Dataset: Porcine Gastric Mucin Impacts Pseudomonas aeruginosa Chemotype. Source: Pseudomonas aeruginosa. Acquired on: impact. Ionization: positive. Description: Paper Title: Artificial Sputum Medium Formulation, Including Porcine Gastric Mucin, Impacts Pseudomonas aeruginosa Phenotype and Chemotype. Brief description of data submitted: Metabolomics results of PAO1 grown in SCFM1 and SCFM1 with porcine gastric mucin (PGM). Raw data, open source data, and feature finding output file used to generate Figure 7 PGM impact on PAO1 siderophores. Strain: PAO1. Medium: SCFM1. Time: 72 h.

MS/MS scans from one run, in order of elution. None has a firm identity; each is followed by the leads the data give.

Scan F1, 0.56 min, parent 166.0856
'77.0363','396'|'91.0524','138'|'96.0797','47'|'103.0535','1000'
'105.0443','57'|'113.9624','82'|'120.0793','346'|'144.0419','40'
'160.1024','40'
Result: Composition C9H12NO2+; not identified further. This scan alone may not settle the call.
Peaks: 103.0535: C8H7+ (loss of CH5NO2); 96.0797: C6H10N+ (loss of C3H2O2)

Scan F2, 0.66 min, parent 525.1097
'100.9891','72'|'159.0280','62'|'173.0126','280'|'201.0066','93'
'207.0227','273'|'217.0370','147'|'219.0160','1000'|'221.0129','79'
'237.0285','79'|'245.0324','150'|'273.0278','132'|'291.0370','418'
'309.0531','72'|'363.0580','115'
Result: Mass differences fit C6H10O5 to 363.0580. Ranked ion formulas (unconfirmed): C21H25N4O8S2+ 0.15.

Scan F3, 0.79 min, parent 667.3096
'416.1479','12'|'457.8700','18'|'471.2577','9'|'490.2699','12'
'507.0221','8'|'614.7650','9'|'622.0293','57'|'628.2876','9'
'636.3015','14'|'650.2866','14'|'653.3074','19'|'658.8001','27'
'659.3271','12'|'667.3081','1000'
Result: Unknown.

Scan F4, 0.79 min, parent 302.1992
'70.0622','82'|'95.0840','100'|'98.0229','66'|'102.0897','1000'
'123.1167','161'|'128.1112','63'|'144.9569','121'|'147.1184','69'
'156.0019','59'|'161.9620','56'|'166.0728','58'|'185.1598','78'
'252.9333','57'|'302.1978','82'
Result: By mass alone: 123.1167 C9H15+, 98.0229 C4H4NO2+.

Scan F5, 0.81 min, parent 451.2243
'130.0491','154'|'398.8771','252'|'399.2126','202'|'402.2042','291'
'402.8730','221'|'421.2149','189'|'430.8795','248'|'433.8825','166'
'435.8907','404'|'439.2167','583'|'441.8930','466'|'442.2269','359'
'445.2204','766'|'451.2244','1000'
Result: Mass differences fit CH2O to 421.2149. By mass alone: 130.0491 C5H8NO3+.

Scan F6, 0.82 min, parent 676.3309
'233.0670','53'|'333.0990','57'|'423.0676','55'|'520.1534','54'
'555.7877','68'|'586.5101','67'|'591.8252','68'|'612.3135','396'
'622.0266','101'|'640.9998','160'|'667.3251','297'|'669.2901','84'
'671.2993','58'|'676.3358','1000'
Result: Mass differences fit CH2O2 + H2O to 612.3135.

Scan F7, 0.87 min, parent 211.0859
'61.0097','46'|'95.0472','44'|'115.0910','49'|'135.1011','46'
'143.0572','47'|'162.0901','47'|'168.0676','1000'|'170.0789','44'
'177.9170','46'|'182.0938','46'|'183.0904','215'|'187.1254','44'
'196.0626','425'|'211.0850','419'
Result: Likely formula C13H10N2O ([M+H]+, ion C13H11N2O+). This scan alone may not settle the call.
Peaks: 211.0850: C13H11N2O+ (precursor); 196.0626: C12H8N2O+•; 183.0904: C12H11N2+ (loss of CO); 168.0676: C11H8N2+•
Ranked candidates for C13H10N2O [M+H]+: 2-Methoxyphenazine, COc1ccc2nc3ccccc3nc2c1: 0.10; none of these: 0.90

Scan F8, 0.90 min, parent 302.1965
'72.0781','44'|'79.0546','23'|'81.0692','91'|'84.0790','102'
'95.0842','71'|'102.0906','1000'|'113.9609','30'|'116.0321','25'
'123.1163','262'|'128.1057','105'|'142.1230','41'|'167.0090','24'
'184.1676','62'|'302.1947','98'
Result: Ion formula probably C15H28NO5+. This scan alone may not settle the call.
Peaks: 302.1947: C15H28NO5+ (precursor); 142.1230: C8H16NO+ (loss of C7H12O4); 128.1057: C7H14NO+ (loss of C8H14O4); 123.1163: C9H15+ (loss of C6H13NO5); 102.0906: C5H12NO+; 81.0692: C6H9+
Ranked candidates for C15H27NO5 [M+H]+: CC1(C)CC(OC(=O)CCC(=O)O)CC(C)(C)N1CCO: 0.08; CCON1C(C)(C)CC(OC(=O)CCC(=O)O)CC1(C)C: 0.08; none of these: 0.84

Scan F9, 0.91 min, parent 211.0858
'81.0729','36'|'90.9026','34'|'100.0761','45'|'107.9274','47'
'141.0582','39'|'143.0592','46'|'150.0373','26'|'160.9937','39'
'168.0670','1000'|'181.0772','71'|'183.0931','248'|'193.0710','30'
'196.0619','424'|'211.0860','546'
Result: Likely formula C13H10N2O ([M+H]+, ion C13H11N2O+). This scan alone may not settle the call.
Peaks: 211.0860: C13H11N2O+ (precursor); 196.0619: C12H8N2O+•; 168.0670: C11H8N2+•; 143.0592: C9H7N2+ (loss of C4H4O)
Ranked candidates for C13H10N2O [M+H]+: 2-Methoxyphenazine, COc1ccc2nc3ccccc3nc2c1: 0.10; none of these: 0.90

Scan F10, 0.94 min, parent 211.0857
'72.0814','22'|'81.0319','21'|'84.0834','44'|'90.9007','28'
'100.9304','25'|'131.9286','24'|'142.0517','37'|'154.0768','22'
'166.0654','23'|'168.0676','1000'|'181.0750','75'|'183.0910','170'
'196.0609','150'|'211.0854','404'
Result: [M+H]+ of C13H10N2O, probably Pyocyanin, C[n+]1c2ccccc2nc2c([O-])cccc21. Class: Diazanaphthalenes.
Peaks: 211.0854: C13H11N2O+ (precursor); 183.0910: C12H11N2+ (loss of CO); 181.0750: C12H9N2+ (loss of CH2O); 168.0676: C11H8N2+•
Ranked candidates for C13H10N2O [M+H]+: Pyocyanin, C[n+]1c2ccccc2nc2c([O-])cccc21: 0.86; none of these: 0.14

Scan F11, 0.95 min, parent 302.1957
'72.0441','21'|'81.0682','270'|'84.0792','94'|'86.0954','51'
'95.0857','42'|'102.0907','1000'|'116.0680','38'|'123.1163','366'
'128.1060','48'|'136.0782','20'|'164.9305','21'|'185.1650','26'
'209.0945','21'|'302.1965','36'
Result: [M+H]+ of C15H27NO5; best candidate, uncertain: CC1(C)CC(OC(=O)CCC(=O)O)CC(C)(C)N1CCO.
Peaks: 302.1965: C15H28NO5+ (precursor); 128.1060: C7H14NO+ (loss of C8H14O4); 123.1163: C9H15+ (loss of C6H13NO5); 102.0907: C5H12NO+; 95.0857: C7H11+; 86.0954: C5H12N+
Ranked candidates for C15H27NO5 [M+H]+: CC1(C)CC(OC(=O)CCC(=O)O)CC(C)(C)N1CCO: 0.54; CC1(C)CC(O)CC(C)(C)N1CCOC(=O)CCC(=O)O: 0.07; CCON1C(C)(C)CC(OC(=O)CCC(=O)O)CC1(C)C: 0.03; none of these: 0.36

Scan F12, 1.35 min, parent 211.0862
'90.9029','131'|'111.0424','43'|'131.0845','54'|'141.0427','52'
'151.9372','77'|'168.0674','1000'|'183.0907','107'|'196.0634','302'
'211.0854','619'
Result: [M+H]+ of C13H10N2O, probably Pyocyanin, C[n+]1c2ccccc2nc2c([O-])cccc21. Class: Diazanaphthalenes.
Peaks: 211.0854: C13H11N2O+ (precursor); 196.0634: C12H8N2O+•; 183.0907: C12H11N2+ (loss of CO); 168.0674: C11H8N2+•
Ranked candidates for C13H10N2O [M+H]+: Pyocyanin, C[n+]1c2ccccc2nc2c([O-])cccc21: 0.86; none of these: 0.14

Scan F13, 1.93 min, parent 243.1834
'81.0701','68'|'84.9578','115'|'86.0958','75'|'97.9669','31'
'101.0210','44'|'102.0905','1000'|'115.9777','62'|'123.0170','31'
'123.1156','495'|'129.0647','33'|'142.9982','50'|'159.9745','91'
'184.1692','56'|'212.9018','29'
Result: By mass alone: 123.1156 C9H15+, 86.0958 C5H12N+, 81.0701 C6H9+.

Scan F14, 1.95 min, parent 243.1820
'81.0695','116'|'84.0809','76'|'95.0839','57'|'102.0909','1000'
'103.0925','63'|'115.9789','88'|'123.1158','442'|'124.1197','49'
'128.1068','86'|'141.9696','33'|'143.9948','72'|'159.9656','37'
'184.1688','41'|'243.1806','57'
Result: By mass alone: 128.1068 C7H14NO+, 123.1158 C9H15+, 84.0809 C5H10N+, 81.0695 C6H9+.

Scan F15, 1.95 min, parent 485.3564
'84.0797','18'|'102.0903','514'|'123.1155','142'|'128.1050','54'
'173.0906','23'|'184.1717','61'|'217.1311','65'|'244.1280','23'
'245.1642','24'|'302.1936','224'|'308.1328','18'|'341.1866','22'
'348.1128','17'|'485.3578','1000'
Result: [M+H]+ of C26H48N2O6; best candidate, uncertain: CC1(C)CC(OC(=O)CCC(=O)OC2CC(C)(C)N(CCO)C(C)(C)C2)CC(C)(C)N1CCO.
Peaks: 485.3578: C26H49N2O6+ (precursor); 302.1936: C15H28NO5+ (loss of C11H21NO); 245.1642: C15H21N2O+; 173.0906: C7H13N2O3+; 123.1155: C9H15+; 102.0903: C5H12NO+
Ranked candidates for C26H48N2O6 [M+H]+: CC1(C)CC(OC(=O)CCC(=O)OC2CC(C)(C)N(CCO)C(C)(C)C2)CC(C)(C)N1CCO: 0.69; CCON1C(C)(C)CC(OC(=O)CCC(=O)OC2CC(C)(C)N(OCC)C(C)(C)C2)CC1(C)C: 0.04; none of these: 0.27

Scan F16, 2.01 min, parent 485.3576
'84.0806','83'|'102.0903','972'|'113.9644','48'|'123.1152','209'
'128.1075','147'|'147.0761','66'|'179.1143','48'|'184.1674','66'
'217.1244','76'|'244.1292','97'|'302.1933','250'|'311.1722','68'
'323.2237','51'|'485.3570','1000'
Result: Likely formula C26H48N2O6 ([M+H]+, ion C26H49N2O6+). This scan alone may not settle the call.
Peaks: 485.3570: C26H49N2O6+ (precursor); 147.0761: C5H11N2O3+; 128.1075: C7H14NO+; 102.0903: C5H12NO+; 84.0806: C5H10N+
Ranked candidates for C26H48N2O6 [M+H]+: CC1(C)CC(OC(=O)CCC(=O)OC2CC(C)(C)N(CCO)C(C)(C)C2)CC(C)(C)N1CCO: 0.15; CC(O)N1C(C)(C)CC(OC(=O)CCC(=O)OC2CC(C)(C)N(C(C)O)C(C)(C)C2)CC1(C)C: 0.11; CCON1C(C)(C)CC(OC(=O)CCC(=O)OC2CC(C)(C)N(OCC)C(C)(C)C2)CC1(C)C: 0.06; none of these: 0.68

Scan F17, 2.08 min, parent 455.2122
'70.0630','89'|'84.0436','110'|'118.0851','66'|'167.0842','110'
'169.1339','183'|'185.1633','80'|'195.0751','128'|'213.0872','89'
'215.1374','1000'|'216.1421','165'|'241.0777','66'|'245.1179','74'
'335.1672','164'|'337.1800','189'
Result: Likely formula C20H30N4O8 ([M+H]+, ion C20H31N4O8+). Class: Polypeptides. This scan alone may not settle the call.
Peaks: 241.0777: C5H13N4O7+; 215.1374: C10H19N2O3+; 213.0872: C9H13N2O4+; 195.0751: C9H11N2O3+; 185.1633: C10H21N2O+; 167.0842: C13H11+; 118.0851: C5H12NO2+; 84.0436: C4H6NO+
Ranked candidates for C20H30N4O8 [M+H]+: CC(C)C(NC(=O)C1CCCN1C(=O)C(CCC(=O)O)NC(=O)C1CCC(=O)N1)C(=O)O (in silico): 0.18; none of these: 0.82

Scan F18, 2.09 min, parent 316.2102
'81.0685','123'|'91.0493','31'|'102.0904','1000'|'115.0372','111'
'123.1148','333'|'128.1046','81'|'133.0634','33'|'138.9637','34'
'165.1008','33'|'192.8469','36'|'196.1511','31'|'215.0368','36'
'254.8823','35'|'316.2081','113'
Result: Likely formula C16H29NO5 ([M+H]+, ion C16H30NO5+). This scan alone may not settle the call.
Peaks: 316.2081: C16H30NO5+ (precursor); 102.0904: C5H12NO+

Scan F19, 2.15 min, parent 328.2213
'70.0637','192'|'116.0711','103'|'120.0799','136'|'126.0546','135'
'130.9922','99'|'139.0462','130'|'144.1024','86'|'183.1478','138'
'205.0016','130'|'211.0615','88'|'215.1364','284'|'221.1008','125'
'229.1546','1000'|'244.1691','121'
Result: [M+H]+ of C16H29N3O4; a weak lead is Diprotin B, CC(C)CC(NC(=O)C1CCCN1C(=O)C(N)C(C)C)C(=O)O or something close to it.
Peaks: 229.1546: C11H21N2O3+ (loss of C5H9NO); 183.1478: C10H19N2O+ (loss of C6H11NO3); 126.0546: C6H8NO2+; 120.0799: C8H10N+; 116.0711: C5H10NO2+
Ranked candidates for C16H29N3O4 [M+H]+: Diprotin B, CC(C)CC(NC(=O)C1CCCN1C(=O)C(N)C(C)C)C(=O)O: 0.34; CCC(C)C(NC(=O)C1CCCN1C(=O)C(N)C(C)C)C(=O)O: 0.23; Ile-Pro-Val, CCC(C)C(N)C(=O)N1CCCC1C(=O)NC(C(=O)O)C(C)C: 0.07; none of these: 0.36

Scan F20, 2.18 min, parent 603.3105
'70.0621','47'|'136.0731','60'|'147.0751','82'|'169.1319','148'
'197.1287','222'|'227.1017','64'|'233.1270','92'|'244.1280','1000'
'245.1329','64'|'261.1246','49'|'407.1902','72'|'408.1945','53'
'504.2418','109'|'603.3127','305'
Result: [M+H]+ of C29H42N6O8; probably CC(C)C(N)C(=O)N1CCCC1C(=O)NC(Cc1ccc(O)cc1)C(=O)N1CCCC1C(=O)NC(CCC(N)=O)C(=O)O or a near isomer. Class: Polypeptides.
Peaks: 603.3127: C29H43N6O8+ (precursor); 504.2418: C24H34N5O7+ (loss of C5H9NO); 407.1902: C19H27N4O6+ (loss of C10H16N2O2); 244.1280: C10H18N3O4+; 233.1270: C13H17N2O2+; 227.1017: C10H15N2O4+; 197.1287: C10H17N2O2+; 147.0751: C5H11N2O3+
Ranked candidates for C29H42N6O8 [M+H]+: CC(C)C(N)C(=O)N1CCCC1C(=O)NC(Cc1ccc(O)cc1)C(=O)N1CCCC1C(=O)NC(CCC(N)=O)C(=O)O: 0.76; none of these: 0.24

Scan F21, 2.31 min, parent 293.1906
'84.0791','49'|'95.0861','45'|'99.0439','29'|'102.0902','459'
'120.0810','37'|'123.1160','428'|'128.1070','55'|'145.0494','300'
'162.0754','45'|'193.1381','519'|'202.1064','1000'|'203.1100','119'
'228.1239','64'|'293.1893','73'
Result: By mass alone: 128.1070 C7H14NO+, 123.1160 C9H15+.

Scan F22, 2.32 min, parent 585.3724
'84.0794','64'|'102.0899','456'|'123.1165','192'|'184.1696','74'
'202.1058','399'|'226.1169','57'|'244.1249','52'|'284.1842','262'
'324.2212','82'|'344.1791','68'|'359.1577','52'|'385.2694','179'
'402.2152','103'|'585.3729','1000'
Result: Ion formula probably C30H53N2O9+.
Peaks: 585.3729: C30H53N2O9+ (precursor); 385.2694: C20H37N2O5+; 359.1577: C16H25NO8+•; 284.1842: C15H26NO4+; 244.1249: C19H16+•; 202.1058: C9H16NO4+; 184.1696: C11H22NO+; 123.1165: C9H15+
Ranked candidates for C30H52N2O9 [M+H]+: CC1(C)CC(OC(=O)CCC(=O)OC2CC(C)(C)N(CCOC(=O)CCC(=O)O)C(C)(C)C2)CC(C)(C)N1CCO (in silico): 0.10; none of these: 0.90

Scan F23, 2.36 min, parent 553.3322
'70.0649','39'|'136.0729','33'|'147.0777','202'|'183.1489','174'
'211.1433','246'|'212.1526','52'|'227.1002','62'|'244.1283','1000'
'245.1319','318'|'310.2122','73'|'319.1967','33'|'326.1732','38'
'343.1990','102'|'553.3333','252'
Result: [M+H]+ of C26H44N6O7; a weak lead is CC(C)CC(N)C(=O)N1CCCC1C(=O)NC(C(=O)N1CCCC1C(=O)NC(CCC(N)=O)C(=O)O)C(C)C or something close to it.
Peaks: 553.3333: C26H45N6O7+ (precursor); 310.2122: C16H28N3O3+; 244.1283: C10H18N3O4+; 211.1433: C11H19N2O2+; 183.1489: C10H19N2O+; 147.0777: C8H9N3+•
Ranked candidates for C26H44N6O7 [M+H]+: CC(C)CC(N)C(=O)N1CCCC1C(=O)NC(C(=O)N1CCCC1C(=O)NC(CCC(N)=O)C(=O)O)C(C)C: 0.51; CCC(C)C(N)C(=O)N1CCCC1C(=O)NC(C(=O)N1CCCC1C(=O)NC(CCC(N)=O)C(=O)O)C(C)C (in silico): 0.07; none of these: 0.42

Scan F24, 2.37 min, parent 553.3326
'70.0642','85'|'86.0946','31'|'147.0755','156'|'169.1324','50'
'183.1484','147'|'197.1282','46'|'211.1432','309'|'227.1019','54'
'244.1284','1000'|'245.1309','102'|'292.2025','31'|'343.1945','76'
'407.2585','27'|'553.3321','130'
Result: [M+H]+ of C26H44N6O7; a weak lead is CC(C)CC(N)C(=O)N1CCCC1C(=O)NC(C(=O)N1CCCC1C(=O)NC(CCC(N)=O)C(=O)O)C(C)C or something close to it.
Peaks: 553.3321: C26H45N6O7+ (precursor); 343.1945: C15H27N4O5+; 244.1284: C10H18N3O4+; 227.1019: C10H15N2O4+; 211.1432: C11H19N2O2+; 197.1282: C10H17N2O2+; 183.1484: C10H19N2O+; 169.1324: C9H17N2O+; 147.0755: C5H11N2O3+; 70.0642: C4H8N+
Ranked candidates for C26H44N6O7 [M+H]+: CC(C)CC(N)C(=O)N1CCCC1C(=O)NC(C(=O)N1CCCC1C(=O)NC(CCC(N)=O)C(=O)O)C(C)C: 0.53; CCC(C)C(N)C(=O)N1CCCC1C(=O)NC(C(=O)N1CCCC1C(=O)NC(CCC(N)=O)C(=O)O)C(C)C (in silico): 0.07; none of these: 0.40

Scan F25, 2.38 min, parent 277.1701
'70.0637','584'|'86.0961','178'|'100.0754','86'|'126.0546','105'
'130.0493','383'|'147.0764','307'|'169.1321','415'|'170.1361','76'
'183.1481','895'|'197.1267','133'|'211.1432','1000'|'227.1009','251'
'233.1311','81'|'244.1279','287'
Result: By mass alone: 100.0754 C5H10NO+, 86.0961 C5H12N+.

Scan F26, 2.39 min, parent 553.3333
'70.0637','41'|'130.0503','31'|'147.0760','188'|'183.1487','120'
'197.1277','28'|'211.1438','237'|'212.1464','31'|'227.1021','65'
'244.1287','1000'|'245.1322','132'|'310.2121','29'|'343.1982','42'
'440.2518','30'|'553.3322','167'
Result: [M+H]+ of C26H44N6O7; a weak lead is CC(C)CC(N)C(=O)N1CCCC1C(=O)NC(C(=O)N1CCCC1C(=O)NC(CCC(N)=O)C(=O)O)C(C)C or something close to it.
Peaks: 553.3322: C26H45N6O7+ (precursor); 244.1287: C10H18N3O4+; 211.1438: C11H19N2O2+; 183.1487: C10H19N2O+; 147.0760: C5H11N2O3+
Ranked candidates for C26H44N6O7 [M+H]+: CC(C)CC(N)C(=O)N1CCCC1C(=O)NC(C(=O)N1CCCC1C(=O)NC(CCC(N)=O)C(=O)O)C(C)C: 0.54; CCC(C)C(N)C(=O)N1CCCC1C(=O)NC(C(=O)N1CCCC1C(=O)NC(CCC(N)=O)C(=O)O)C(C)C (in silico): 0.07; none of these: 0.39

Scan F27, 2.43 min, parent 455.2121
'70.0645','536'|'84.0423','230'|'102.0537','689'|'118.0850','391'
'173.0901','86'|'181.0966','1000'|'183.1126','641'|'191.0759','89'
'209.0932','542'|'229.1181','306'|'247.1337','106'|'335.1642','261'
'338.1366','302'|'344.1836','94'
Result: Likely formula C20H30N4O8 ([M+H]+, ion C20H31N4O8+).
Peaks: 338.1366: C18H18N4O3+•; 247.1337: C18H17N+•; 229.1181: C10H17N2O4+; 209.0932: C13H11N3+•; 191.0759: C5H11N4O4+; 183.1126: C9H15N2O2+; 181.0966: C9H13N2O2+; 118.0850: C5H12NO2+; 102.0537: C4H8NO2+; 70.0645: C4H8N+
Ranked candidates for C20H32N4O9 [M+H-H2O]+: CC(C)C(NC(=O)C(CCC(=O)O)NC(=O)C1CCCN1C(=O)C(N)CCC(=O)O)C(=O)O (in silico): 0.10; none of these: 0.90

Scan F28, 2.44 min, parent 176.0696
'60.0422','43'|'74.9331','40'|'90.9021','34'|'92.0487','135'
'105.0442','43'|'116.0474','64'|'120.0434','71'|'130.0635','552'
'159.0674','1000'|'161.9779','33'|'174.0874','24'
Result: Ion formula probably C10H10NO2+. This spectrum alone may not be enough to confirm it.
Peaks: 159.0674: C10H9NO+•; 120.0434: C7H6NO+ (loss of C3H4O); 92.0487: C6H6N+ (loss of C4H4O2)
Ranked candidates for C10H9NO2 [M+H]+: Cc1cc(O)c2ccccc2[n+]1[O-] (in silico): 0.12; none of these: 0.88

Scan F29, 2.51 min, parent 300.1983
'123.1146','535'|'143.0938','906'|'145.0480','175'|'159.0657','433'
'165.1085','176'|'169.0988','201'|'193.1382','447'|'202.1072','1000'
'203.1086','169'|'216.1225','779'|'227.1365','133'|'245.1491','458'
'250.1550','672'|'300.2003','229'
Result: Unknown.
